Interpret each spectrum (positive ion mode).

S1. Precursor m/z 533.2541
237.141 (15), 262.253 (16), 459.253 (22), 471.255 (48, C32H31N4+ (loss of CH2O3)), 477.263 (20), 487.250 (45, C32H31N4O+ (loss of CH2O2)), 490.236 (15), 500.220 (135, C32H28N4O2+•), 505.261 (71, C32H33N4O2+ (loss of CO)), 515.244 (687, C33H31N4O2+ (loss of H2O)), 533.253 (999, C33H33N4O3+ precursor)
Identity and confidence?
C33H33N4O3+; most likely C33H32N4O3 as [M+H]+. No structure assigned. Class: Tetrapyrroles and derivatives. tR 1009 s.

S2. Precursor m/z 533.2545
239.154 (14), 433.202 (32, C28H25N4O+ (loss of C5H8O2)), 447.219 (97), 461.234 (30, C30H29N4O+ (loss of C3H4O2)), 471.254 (38, C32H31N4+ (loss of CH2O3)), 500.221 (122, C32H28N4O2+•), 505.259 (71, C32H33N4O2+ (loss of CO)), 515.244 (595, C33H31N4O2+ (loss of H2O)), 533.253 (999, C33H33N4O3+ precursor)
Identity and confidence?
C33H33N4O3+; most likely C33H32N4O3 as [M+H]+. No structure assigned. Class: Tetrapyrroles and derivatives. tR 1019 s.

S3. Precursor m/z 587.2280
93.070 (63, C7H9+), 105.070 (78, C8H9+), 107.085 (81, C8H11+), 109.101 (57, C8H13+), 119.086 (135, C9H11+), 121.101 (195, C9H13+), 133.101 (85, C10H13+), 135.117 (143, C10H15+), 143.085 (49, C11H11+), 145.101 (90, C11H13+), 147.080 (108, C10H11O+), 157.101 (60, C12H13+), 159.117 (43, C12H15+), 161.096 (50, C11H13O+), 171.116 (46, C13H15+), 173.132 (49, C13H17+), 175.148 (57, C13H19+), 187.148 (36, C14H19+), 197.133 (41, C15H17+), 213.127 (39, C15H17O+), 455.223 (73), 483.218 (162), 500.220 (37), 511.213 (157, C33H27N4O2+ (loss of C2H4O3)), 527.207 (84, C33H27N4O3+ (loss of C2H4O2)), 543.238 (68, C34H31N4O3+ (loss of CO2)), 567.419 (184), 587.228 (999, C35H31N4O5+ precursor)
Best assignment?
Tentative composition C35H31N4O5+. A better scan would help confirm this. tR 1021 s.
Chance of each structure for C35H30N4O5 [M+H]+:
- 0.23 C=CC1=C(C)c2cc3[nH]c(c(C=CC(=O)O)c3C)c3c4nc(cc5[nH]c(cc1n2)c(C)c5C=C)C(C)=C4C(=O)C3C(=O)OC
- 0.77 other

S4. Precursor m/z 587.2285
93.070 (33, C7H9+), 105.070 (40, C8H9+), 107.086 (41, C8H11+), 109.101 (28, C8H13+), 119.085 (79, C9H11+), 121.101 (100, C9H13+), 131.085 (24, C10H11+), 133.101 (42, C10H13+), 135.117 (77, C10H15+), 145.101 (48, C11H13+), 147.080 (61, C10H11O+), 157.100 (36, C12H13+), 159.117 (22, C12H15+), 161.095 (26, C11H13O+), 169.101 (18, C13H13+), 171.116 (30, C13H15+), 175.147 (28, C13H19+), 185.131 (18, C14H17+), 197.132 (21, C15H17+), 455.222 (74), 483.217 (176), 496.187 (20), 500.222 (43, C34H30NO3+ (loss of CHN3O2)), 511.213 (164, C33H27N4O2+ (loss of C2H4O3)), 527.207 (91, C33H27N4O3+ (loss of C2H4O2)), 543.239 (66, C34H31N4O3+ (loss of CO2)), 567.419 (83), 587.228 (999, C35H31N4O5+ precursor)
What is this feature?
Tentative composition C35H31N4O5+. A better scan would help confirm this. tR 1023 s.
Chance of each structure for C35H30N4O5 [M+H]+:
- 0.23 C=CC1=C(C)c2cc3[nH]c(c(C=CC(=O)O)c3C)c3c4nc(cc5[nH]c(cc1n2)c(C)c5C=C)C(C)=C4C(=O)C3C(=O)OC
- 0.77 other

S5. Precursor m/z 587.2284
93.070 (23, C7H9+), 105.070 (25, C8H9+), 121.101 (56, C9H13+), 133.101 (25, C10H13+), 135.117 (44, C10H15+), 147.080 (35, C10H11O+), 157.100 (21, C12H13+), 161.095 (14, C11H13O+), 173.131 (18, C13H17+), 197.131 (11, C15H17+), 199.148 (9, C15H19+), 211.149 (9, C16H19+), 213.127 (12, C15H17O+), 455.222 (75), 483.216 (174), 496.188 (20), 500.220 (41), 511.212 (162, C33H27N4O2+ (loss of C2H4O3)), 527.207 (86, C33H27N4O3+ (loss of C2H4O2)), 543.238 (67, C34H31N4O3+ (loss of CO2)), 567.418 (54), 587.227 (999, C35H31N4O5+ precursor)
What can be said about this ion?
Tentative composition C35H31N4O5+. A better scan would help confirm this. tR 1024 s.
Chance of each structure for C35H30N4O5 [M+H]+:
- 0.23 C=CC1=C(C)c2cc3[nH]c(c(C=CC(=O)O)c3C)c3c4nc(cc5[nH]c(cc1n2)c(C)c5C=C)C(C)=C4C(=O)C3C(=O)OC
- 0.77 other

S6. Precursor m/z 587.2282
93.070 (16, C7H9+), 107.086 (22, C8H11+), 121.101 (37, C9H13+), 135.116 (24, C10H15+), 147.081 (25, C10H11O+), 159.118 (8), 171.117 (13, C13H15+), 175.149 (13, C13H19+), 455.223 (70), 483.216 (161), 500.219 (41), 511.213 (153, C33H27N4O2+ (loss of C2H4O3)), 527.207 (90, C33H27N4O3+ (loss of C2H4O2)), 543.238 (65, C34H31N4O3+ (loss of CO2)), 567.419 (40), 587.227 (999, C35H31N4O5+ precursor)
What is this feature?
Tentative composition C35H31N4O5+. A better scan would help confirm this. tR 1026 s.
Chance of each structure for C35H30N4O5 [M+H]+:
- 0.27 C=CC1=C(C)c2cc3[nH]c(c(C=CC(=O)O)c3C)c3c4nc(cc5[nH]c(cc1n2)c(C)c5C=C)C(C)=C4C(=O)C3C(=O)OC
- 0.73 other

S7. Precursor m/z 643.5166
67.054 (43, C5H7+), 81.070 (133, C6H9+), 95.086 (143, C7H11+), 97.101 (80, C7H13+), 109.101 (98, C8H13+), 119.086 (75, C9H11+), 126.032 (71, C2H9NO3P+), 262.253 (744, C18H32N+), 280.264 (388, C18H34NO+), 500.482 (279, C34H62NO+ (loss of C2H10NO4P)), 518.492 (999, C34H64NO2+ (loss of C2H8NO3P)), 643.514 (244, C36H72N2O5P+ precursor)
Identity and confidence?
C36H72N2O5P+; most likely C36H71N2O5P as [M+H]+. No structure assigned. tR 1030 s.
Chance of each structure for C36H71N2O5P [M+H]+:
- 0.57 CCCCCCCCCC=CCCC=CC(O)C(COP(=O)(O)CCN)NC(=O)CCCCCCCCCCCCCCC
- 0.43 other

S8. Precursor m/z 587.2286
121.101 (87, C9H13+), 135.117 (54, C10H15+), 455.222 (64, C21H36NaO9+ (loss of C4H4O5)), 483.216 (156), 511.213 (128, C23H36NaO11+ (loss of C2H4O3)), 527.206 (82, C23H36NaO12+ (loss of C2H4O2)), 587.227 (999, C25H40NaO14+ precursor)
What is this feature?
Tentative composition C25H40NaO14+. A better scan would help confirm this. tR 1038 s.

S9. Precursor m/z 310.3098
69.070 (79, C5H9+), 81.070 (80, C6H9+), 83.086 (152, C6H11+), 86.060 (40, C4H8NO+), 95.086 (109, C7H11+), 97.101 (140, C7H13+), 100.076 (81, C5H10NO+), 114.091 (69, C6H12NO+ (loss of C14H28)), 125.096 (30, C8H13O+ (loss of C12H27N)), 135.116 (57, C10H15+ (loss of C10H25NO)), 149.132 (38, C11H17+ (loss of C9H23NO)), 163.148 (21, C12H19+ (loss of C8H21NO)), 170.155 (17), 184.170 (21, C11H22NO+ (loss of C9H18)), 198.185 (19, C12H24NO+ (loss of C8H16)), 212.201 (17, C13H26NO+ (loss of C7H14)), 240.232 (18, C15H30NO+ (loss of C5H10)), 275.273 (108, C20H35+ (loss of H2O + NH3)), 293.283 (182, C20H37O+ (loss of NH3)), 310.310 (999, C20H40NO+ precursor)
Which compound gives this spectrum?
C20H40NO+; most likely C20H39NO as [M+H]+. No structure assigned. tR 1039 s.

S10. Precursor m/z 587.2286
93.070 (39, C7H9+), 119.086 (58, C9H11+), 135.116 (49, C10H15+), 455.222 (99, C21H36NaO9+ (loss of C4H4O5)), 483.218 (152, C22H36NaO10+ (loss of C3H4O4)), 511.212 (127, C23H36NaO11+ (loss of C2H4O3)), 587.227 (999, C25H40NaO14+ precursor)
Annotation?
Tentative composition C25H40NaO14+. A better scan would help confirm this. tR 1039 s.

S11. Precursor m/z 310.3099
69.070 (73, C5H9+), 81.070 (87, C6H9+), 83.085 (171, C6H11+), 86.060 (41, C4H8NO+), 95.086 (95, C7H11+), 97.101 (140, C7H13+), 121.102 (62, C9H13+ (loss of C11H27NO)), 125.096 (30, C8H13O+ (loss of C12H27N)), 135.117 (60, C10H15+ (loss of C10H25NO)), 139.112 (24, C9H15O+ (loss of C11H25N)), 149.132 (45, C11H17+ (loss of C9H23NO)), 156.138 (22, C9H18NO+ (loss of C11H22)), 170.155 (22, C10H20NO+ (loss of C10H20)), 184.170 (21, C11H22NO+ (loss of C9H18)), 198.186 (21, C12H24NO+ (loss of C8H16)), 226.216 (23, C14H28NO+ (loss of C6H12)), 275.273 (98, C20H35+ (loss of H2O + NH3)), 293.283 (191, C20H37O+ (loss of NH3)), 310.310 (999, C20H40NO+ precursor)
What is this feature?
C20H40NO+; most likely C20H39NO as [M+H]+. No structure assigned. tR 1041 s.

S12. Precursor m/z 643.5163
81.070 (118, C6H9+), 83.085 (92, C6H11+), 95.085 (145, C7H11+), 97.101 (95, C7H13+), 109.101 (78, C8H13+), 119.086 (78, C9H11+), 133.101 (62, C10H13+), 147.117 (33), 262.253 (775, C18H32N+), 280.263 (347, C18H34NO+), 500.482 (277, C34H62NO+ (loss of C2H10NO4P)), 518.492 (999, C34H64NO2+ (loss of C2H8NO3P)), 625.508 (184, C36H70N2O4P+ (loss of H2O)), 643.515 (267, C36H72N2O5P+ precursor)
Which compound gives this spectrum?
C36H72N2O5P+; most likely C36H71N2O5P as [M+H]+. No structure assigned. tR 1062 s.
Chance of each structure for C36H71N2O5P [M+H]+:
- 0.57 CCCCCCCCCC=CCCC=CC(O)C(COP(=O)(O)CCN)NC(=O)CCCCCCCCCCCCCCC
- 0.43 other

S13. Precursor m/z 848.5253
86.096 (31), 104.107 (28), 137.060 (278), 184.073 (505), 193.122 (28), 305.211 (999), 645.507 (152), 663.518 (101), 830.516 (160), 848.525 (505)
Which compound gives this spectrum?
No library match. No formula scored well. Neutral losses: H2O to 830.516. By mass alone: 137.060 C8H9O2+. tR 1068 s.

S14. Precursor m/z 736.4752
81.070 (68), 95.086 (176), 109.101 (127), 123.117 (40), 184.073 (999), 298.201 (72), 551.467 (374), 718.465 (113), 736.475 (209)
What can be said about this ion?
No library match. Ranked ion formulas (unconfirmed): C44H66NO8+ (100% of fragment height). The first would be C44H65NO8 as [M+H]+. Under C44H66NO8+: assigned ions: 718.465 C44H64NO7+, 298.201 C16H28NO4+, 109.101 C8H13+, 95.086 C7H11+, 81.070 C6H9+. Neutral losses: H2O to 718.465. tR 1074 s.

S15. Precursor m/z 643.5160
81.070 (96, C6H9+), 93.070 (59, C7H9+), 95.085 (123, C7H11+), 97.101 (103, C7H13+), 109.101 (74, C8H13+), 119.085 (83, C9H11+), 126.031 (55, C2H9NO3P+), 262.252 (790, C18H32N+), 280.264 (359, C18H34NO+), 500.482 (313, C34H62NO+ (loss of C2H10NO4P)), 518.492 (999, C34H64NO2+ (loss of C2H8NO3P)), 643.516 (233, C36H72N2O5P+ precursor)
Identity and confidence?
C36H72N2O5P+; most likely C36H71N2O5P as [M+H]+. No structure assigned. tR 1079 s.
Chance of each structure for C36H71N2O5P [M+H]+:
- 0.57 CCCCCCCCCC=CCCC=CC(O)C(COP(=O)(O)CCN)NC(=O)CCCCCCCCCCCCCCC
- 0.43 other

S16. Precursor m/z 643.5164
81.070 (102, C6H9+), 83.085 (80, C6H11+), 91.054 (51, C7H7+), 95.085 (137, C7H11+), 97.101 (78, C7H13+), 109.101 (56, C8H13+), 119.086 (78, C9H11+), 126.032 (52, C2H9NO3P+), 262.252 (690, C18H32N+), 280.263 (291, C18H34NO+), 500.481 (292, C34H62NO+ (loss of C2H10NO4P)), 518.490 (999, C34H64NO2+ (loss of C2H8NO3P)), 625.504 (188, C36H70N2O4P+ (loss of H2O)), 643.515 (214, C36H72N2O5P+ precursor)
What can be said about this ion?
C36H72N2O5P+; most likely C36H71N2O5P as [M+H]+. No structure assigned. tR 1091 s.
Chance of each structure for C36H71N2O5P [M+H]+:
- 0.57 CCCCCCCCCC=CCCC=CC(O)C(COP(=O)(O)CCN)NC(=O)CCCCCCCCCCCCCCC
- 0.43 other

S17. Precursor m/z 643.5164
81.070 (100, C6H9+), 83.085 (88, C6H11+), 91.054 (48, C7H7+), 95.085 (137, C7H11+), 97.101 (87, C7H13+), 109.101 (85, C8H13+), 119.085 (63, C9H11+), 126.031 (65, C2H9NO3P+), 147.117 (27), 262.252 (726, C18H32N+), 280.263 (305, C18H34NO+), 500.482 (282, C34H62NO+ (loss of C2H10NO4P)), 518.491 (999, C34H64NO2+ (loss of C2H8NO3P)), 625.504 (172, C36H70N2O4P+ (loss of H2O)), 643.515 (208, C36H72N2O5P+ precursor)
Best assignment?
C36H72N2O5P+; most likely C36H71N2O5P as [M+H]+. No structure assigned. tR 1093 s.
Chance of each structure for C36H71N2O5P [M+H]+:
- 0.57 CCCCCCCCCC=CCCC=CC(O)C(COP(=O)(O)CCN)NC(=O)CCCCCCCCCCCCCCC
- 0.43 other

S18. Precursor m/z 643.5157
67.054 (46, C5H7+), 81.070 (126, C6H9+), 83.086 (124, C6H11+), 91.054 (80, C7H7+), 95.085 (181, C7H11+), 97.101 (103, C7H13+), 109.101 (97, C8H13+), 119.085 (90, C9H11+), 126.031 (83, C2H9NO3P+), 262.253 (999, C18H32N+), 280.263 (373, C18H34NO+), 500.483 (352, C34H62NO+ (loss of C2H10NO4P)), 518.492 (973, C34H64NO2+ (loss of C2H8NO3P)), 625.506 (179, C36H70N2O4P+ (loss of H2O)), 643.515 (241, C36H72N2O5P+ precursor)
Best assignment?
C36H72N2O5P+; most likely C36H71N2O5P as [M+H]+. No structure assigned. tR 1094 s.
Chance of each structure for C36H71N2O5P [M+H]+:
- 0.57 CCCCCCCCCC=CCCC=CC(O)C(COP(=O)(O)CCN)NC(=O)CCCCCCCCCCCCCCC
- 0.43 other

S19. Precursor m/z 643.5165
67.054 (48, C5H7+), 81.069 (121, C6H9+), 83.085 (109, C6H11+), 91.054 (66, C7H7+), 95.085 (159, C7H11+), 97.101 (97, C7H13+), 109.101 (65, C8H13+), 119.085 (86, C9H11+), 133.101 (72, C10H13+), 147.116 (32), 245.225 (56, C18H29+), 262.252 (922, C18H32N+), 280.263 (400, C18H34NO+), 500.482 (382, C34H62NO+ (loss of C2H10NO4P)), 518.492 (999, C34H64NO2+ (loss of C2H8NO3P)), 625.504 (186, C36H70N2O4P+ (loss of H2O)), 643.516 (229, C36H72N2O5P+ precursor)
Identity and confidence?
C36H72N2O5P+; most likely C36H71N2O5P as [M+H]+. No structure assigned. tR 1107 s.
Chance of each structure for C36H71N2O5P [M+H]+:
- 0.57 CCCCCCCCCC=CCCC=CC(O)C(COP(=O)(O)CCN)NC(=O)CCCCCCCCCCCCCCC
- 0.43 other

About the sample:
Source: Orbicella faveolata
Acquired on: impact II
Preparation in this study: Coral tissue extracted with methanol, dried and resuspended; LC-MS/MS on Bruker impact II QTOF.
Study design: Extracts of the stony coral Orbicella faveolata collected in the field at several reef sites and seasons, comparing corals healthy or affected by stony coral tissue loss disease (SCTLD). Some diseased corals were treated with amoxicillin, epoxy or both. The study explores metabolome differences linked to disease state and treatment.
Time: Summer
Treatment: amoxicillin
Setting: ECA
Material: coral tissue extract
Title: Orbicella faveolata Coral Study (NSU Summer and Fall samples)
